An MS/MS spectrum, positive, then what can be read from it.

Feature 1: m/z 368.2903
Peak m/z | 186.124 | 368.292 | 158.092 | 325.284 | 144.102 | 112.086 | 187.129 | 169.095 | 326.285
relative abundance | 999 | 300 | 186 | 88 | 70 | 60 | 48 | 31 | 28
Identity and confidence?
Tentative composition C20H38N3O3+. This ion alone may not settle the call. RT = 366 s.
Annotated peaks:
- 112.086 C5H10N3+
- 144.102 C7H14NO2+
- 158.092 C6H12N3O2+
- 186.124 C8H16N3O2+
- 325.284 C19H37N2O2+ (HNCO lost)
- 368.292 C20H38N3O3+ precursor

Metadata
Source given for the study: food metagenome
Acquired on: maXis
Sample metadata: method: C18 RP-UHPLC, positive mode, Bruker maXis Impact; setting: food; extract: ethanol; food type: Beef_sliced_prepackaged_or_deli_luncheon_meat; material: roast beef
Data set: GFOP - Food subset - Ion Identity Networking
Tags: GFOP, Food, FoodOmics, untargeted metabolomics
MassIVE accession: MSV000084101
